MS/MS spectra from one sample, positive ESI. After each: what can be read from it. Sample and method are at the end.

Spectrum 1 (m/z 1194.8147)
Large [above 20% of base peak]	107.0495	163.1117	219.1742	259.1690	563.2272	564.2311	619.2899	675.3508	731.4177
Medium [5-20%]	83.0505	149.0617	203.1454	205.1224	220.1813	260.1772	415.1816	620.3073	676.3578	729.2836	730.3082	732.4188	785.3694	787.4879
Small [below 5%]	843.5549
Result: [M+NH4]+ of C73H108O12, probably Antioxidant 1010, CC(C)(C)c1cc(CCC(=O)OCC(COC(=O)CCc2cc(C(C)(C)C)c(O)c(C(C)(C)C)c2)(COC(=O)CCc2cc(C(C)(C)C)c(O)c(C(C)(C)C)c2)COC(=O)CCc2cc(C(C)(C)C)c(O)c(C(C)(C)C)c2)cc(C(C)(C)C)c1O. Another ion of the same compound would help confirm this. It comes off at 417 s.
Peak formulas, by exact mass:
107.0495: C7H7O+ hydroxybenzyl
163.1117: C11H15O+
205.1224: C13H17O2+
219.1742: C15H23O+ (*Cc1cc(C(C)(C)C)c(O)c(C(C)(C)C)c1)
259.1690: C17H23O2+
260.1772: C17H24O2+•
415.1816: C16H31O12+
731.4177: C44H59O9+
843.5549: C56H75O6+

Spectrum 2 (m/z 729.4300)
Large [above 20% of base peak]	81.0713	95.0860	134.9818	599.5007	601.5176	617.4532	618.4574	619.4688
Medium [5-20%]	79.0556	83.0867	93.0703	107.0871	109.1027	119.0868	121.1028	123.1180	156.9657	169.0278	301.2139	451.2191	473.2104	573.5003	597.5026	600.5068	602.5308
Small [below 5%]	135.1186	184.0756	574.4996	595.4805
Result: Low-mass fragments fit 95.0860 C7H11+, 93.0703 C7H9+. It comes off at 417 s.

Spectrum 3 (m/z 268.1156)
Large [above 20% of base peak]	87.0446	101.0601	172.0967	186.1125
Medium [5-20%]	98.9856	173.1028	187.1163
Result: Ion C11H19NNaO5+, likely [M+Na]+ of C11H19NO5; structure open. Likely class: Carboxylic acids and derivatives. Another ion of the same compound would help confirm this. It comes off at 418 s.
Peak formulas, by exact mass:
87.0446: C4H7O2+
101.0601: C5H9O2+
172.0967: C8H14NO3+ (loss of C3H5NaO2)
186.1125: C9H16NO3+ (loss of C2H3NaO2)

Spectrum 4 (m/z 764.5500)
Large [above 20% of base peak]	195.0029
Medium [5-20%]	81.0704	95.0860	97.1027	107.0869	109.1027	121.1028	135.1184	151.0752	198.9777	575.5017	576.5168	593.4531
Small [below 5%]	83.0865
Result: Low-mass fragments fit 95.0860 C7H11+, 81.0704 C6H9+. It comes off at 421 s.

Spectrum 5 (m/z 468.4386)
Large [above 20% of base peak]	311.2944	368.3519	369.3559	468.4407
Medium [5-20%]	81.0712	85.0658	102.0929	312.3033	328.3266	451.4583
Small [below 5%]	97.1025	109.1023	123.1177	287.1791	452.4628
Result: Ion formula probably C29H58NO3+. A better scan would help confirm this. It comes off at 421 s.
Peak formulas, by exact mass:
85.0658: C5H9O+
109.1023: C8H13+
123.1177: C9H15+
311.2944: C20H39O2+
368.3519: C23H46NO2+
468.4407: precursor
Chance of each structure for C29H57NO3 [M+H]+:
CCCCCCCCCCCCCCCCCC(=O)OCCN1C(C)(C)CC(O)CC1(C)C 46%
none of these 54%

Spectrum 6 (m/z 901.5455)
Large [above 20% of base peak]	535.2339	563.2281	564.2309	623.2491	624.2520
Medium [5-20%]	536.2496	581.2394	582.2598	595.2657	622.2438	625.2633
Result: Ion formula probably C55H73N4O7+. It comes off at 423 s.
Peak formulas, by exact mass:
535.2339: C32H31N4O4+
563.2281: C33H31N4O5+
581.2394: C33H33N4O6+
582.2598: C34H36N3O6+
622.2438: C35H34N4O7+•
623.2491: C35H35N4O7+
Chance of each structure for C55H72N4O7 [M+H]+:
C=CC1=C(C)C2=NC1=CC1=NC(=C(CC)C1=CO)C=c1[nH]c3c(c1C)C(=O)C(O)(C(=O)OC)C=3C1=NC(=C2)C(C)C1CCC(=O)OCC=C(C)CCCC(C)CCCC(C)CCCC(C)C 27%
none of these 73%

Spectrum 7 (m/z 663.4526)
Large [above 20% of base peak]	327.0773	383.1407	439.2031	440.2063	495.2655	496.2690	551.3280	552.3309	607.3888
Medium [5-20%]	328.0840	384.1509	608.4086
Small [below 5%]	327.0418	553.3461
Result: [M+H]+ of C42H63O4P, probably Tris(2,4-di-tert-butylphenyl)phosphate, CC(C)(C)c1ccc(OP(=O)(Oc2ccc(C(C)(C)C)cc2C(C)(C)C)Oc2ccc(C(C)(C)C)cc2C(C)(C)C)c(C(C)(C)C)c1. Likely class: Organic phosphoric acids and derivatives. It comes off at 423 s.
Peak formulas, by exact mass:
383.1407: C22H24O4P+
384.1509: C22H25O4P+•
439.2031: C26H32O4P+
495.2655: C30H40O4P+
551.3280: C34H48O4P+
553.3461: C34H50O4P+
Chance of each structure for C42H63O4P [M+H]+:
Tris(2,4-di-tert-butylphenyl)phosphate, CC(C)(C)c1ccc(OP(=O)(Oc2ccc(C(C)(C)C)cc2C(C)(C)C)Oc2ccc(C(C)(C)C)cc2C(C)(C)C)c(C(C)(C)C)c1 81%
none of these 19%

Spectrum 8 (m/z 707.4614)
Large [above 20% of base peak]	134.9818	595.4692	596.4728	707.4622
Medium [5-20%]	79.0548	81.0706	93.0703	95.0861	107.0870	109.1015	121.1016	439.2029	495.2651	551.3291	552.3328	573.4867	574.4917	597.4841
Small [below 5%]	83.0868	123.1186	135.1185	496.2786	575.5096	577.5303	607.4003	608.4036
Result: Ion C38H69NaO8P+, likely [M+Na]+ of C38H69O8P; structure open. Likely class: Glycerophospholipids. A better scan would help confirm this. It comes off at 423 s.
Peak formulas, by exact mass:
79.0548: C6H7+
81.0706: C6H9+
93.0703: C7H9+
95.0861: C7H11+
109.1015: C8H13+
121.1016: C9H13+
134.9818: CH5NaO4P+
707.4622: precursor
Chance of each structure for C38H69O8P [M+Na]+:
CCC=CCC=CCC=CCCCCCCCC(=O)OC(COC(=O)CCCCCCCCCCCCCCC)COP(=O)(O)OC 16%
CCC=CCC=CCC=CCCCCCCCCCC(=O)OC(COC(=O)CCCCCCCCCCCCC)COP(=O)(O)OC 9%
CCCCC=CCC=CCCCCCCCC(=O)OC(COC(=O)CCCCCCCC=CCCCCCCC)COP(=O)(O)OC 4%
none of these 71%

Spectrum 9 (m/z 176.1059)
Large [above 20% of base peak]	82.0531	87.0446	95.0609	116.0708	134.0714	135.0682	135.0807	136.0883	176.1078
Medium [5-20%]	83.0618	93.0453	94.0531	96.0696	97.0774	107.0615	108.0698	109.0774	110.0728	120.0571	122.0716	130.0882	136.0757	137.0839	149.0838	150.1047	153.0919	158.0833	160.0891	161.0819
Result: Ion formula probably C11H14NO+. It comes off at 425 s.

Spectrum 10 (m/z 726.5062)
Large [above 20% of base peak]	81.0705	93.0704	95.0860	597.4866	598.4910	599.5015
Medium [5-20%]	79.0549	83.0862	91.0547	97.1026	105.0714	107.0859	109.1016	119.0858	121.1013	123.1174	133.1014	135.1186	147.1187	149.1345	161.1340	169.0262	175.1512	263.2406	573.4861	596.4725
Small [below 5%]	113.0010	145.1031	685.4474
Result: Composition C40H73NO8P+; not identified further. Likely class: Glycerophospholipids. It comes off at 425 s.
Peak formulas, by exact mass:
79.0549: C6H7+
81.0705: C6H9+
83.0862: C6H11+
91.0547: C7H7+
93.0704: C7H9+
95.0860: C7H11+
107.0859: C8H11+
109.1016: C8H13+
113.0010: CH6O4P+
119.0858: C9H11+
121.1013: C9H13+
123.1174: C9H15+
133.1014: C10H13+
169.0262: C4H10O5P+

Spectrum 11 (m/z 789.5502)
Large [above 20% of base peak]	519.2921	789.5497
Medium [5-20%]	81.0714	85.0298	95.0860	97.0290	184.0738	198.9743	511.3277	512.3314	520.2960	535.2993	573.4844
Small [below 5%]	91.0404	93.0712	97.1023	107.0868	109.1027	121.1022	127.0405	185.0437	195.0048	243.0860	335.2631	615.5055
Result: Low-mass fragments fit 97.0290 C5H5O2+, 95.0860 C7H11+. It comes off at 426 s.

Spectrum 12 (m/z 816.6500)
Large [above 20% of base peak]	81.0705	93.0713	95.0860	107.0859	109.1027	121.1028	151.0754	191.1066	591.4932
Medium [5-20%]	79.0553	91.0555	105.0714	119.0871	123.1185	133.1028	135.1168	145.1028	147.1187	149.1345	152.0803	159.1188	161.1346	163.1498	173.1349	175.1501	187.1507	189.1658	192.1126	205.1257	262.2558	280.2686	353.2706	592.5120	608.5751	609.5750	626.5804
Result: Low-mass fragments fit 135.1168 C10H15+, 107.0859 C8H11+, 95.0860 C7H11+, 81.0705 C6H9+. It comes off at 426 s.

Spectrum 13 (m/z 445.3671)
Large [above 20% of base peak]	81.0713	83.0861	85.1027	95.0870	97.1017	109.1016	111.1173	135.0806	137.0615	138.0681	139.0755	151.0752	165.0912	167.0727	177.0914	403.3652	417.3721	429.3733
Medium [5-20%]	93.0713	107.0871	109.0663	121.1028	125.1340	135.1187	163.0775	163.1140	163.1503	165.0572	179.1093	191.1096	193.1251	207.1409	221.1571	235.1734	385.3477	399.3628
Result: Ion formula probably C29H49O3+. A better scan would help confirm this. It comes off at 429 s.

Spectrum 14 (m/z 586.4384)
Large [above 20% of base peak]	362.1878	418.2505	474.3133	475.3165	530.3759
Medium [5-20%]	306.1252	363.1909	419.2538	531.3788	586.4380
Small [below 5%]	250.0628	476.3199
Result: Ion C36H61NO3P+, likely [M+H]+ of C36H60NO3P; structure open. Likely class: Benzene and substituted derivatives. It comes off at 430 s.
Peak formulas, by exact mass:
250.0628: C12H13NO3P+
306.1252: C16H21NO3P+
362.1878: C20H29NO3P+
418.2505: C24H37NO3P+
474.3133: C28H45NO3P+
530.3759: C32H53NO3P+ (loss of C4H8)
586.4380: precursor
Chance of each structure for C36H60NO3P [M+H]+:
CCCCN(CCCC)P(=O)(Oc1ccc(C(C)(C)C)cc1C(C)(C)C)Oc1ccc(C(C)(C)C)cc1C(C)(C)C (in silico) 11%
CC(C)(C)c1cc(C(C)(C)C)c(OP(N)(=O)Oc2c(C(C)(C)C)cc(C(C)(C)C)cc2C(C)(C)C)c(C(C)(C)C)c1 (in silico) 3%
none of these 86%

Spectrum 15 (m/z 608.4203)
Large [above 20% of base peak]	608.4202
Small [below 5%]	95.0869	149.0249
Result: Ion formula probably C36H60NNaO3P+. Another ion of the same compound would help confirm this. It comes off at 430 s.

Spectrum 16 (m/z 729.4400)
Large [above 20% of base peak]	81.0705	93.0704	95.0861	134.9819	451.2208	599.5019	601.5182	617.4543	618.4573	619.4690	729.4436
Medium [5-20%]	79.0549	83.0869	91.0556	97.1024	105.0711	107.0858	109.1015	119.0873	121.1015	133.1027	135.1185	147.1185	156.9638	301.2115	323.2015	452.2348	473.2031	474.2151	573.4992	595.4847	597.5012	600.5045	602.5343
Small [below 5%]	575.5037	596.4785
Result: Low-mass fragments fit 121.1015 C9H13+, 109.1015 C8H13+, 107.0858 C8H11+, 95.0861 C7H11+, 93.0704 C7H9+, 81.0705 C6H9+, 79.0549 C6H7+. It comes off at 431 s.

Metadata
Species: Zea mays
MS platform: Q-Exactive
Run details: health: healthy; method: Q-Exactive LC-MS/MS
Title: 3D-Maize I
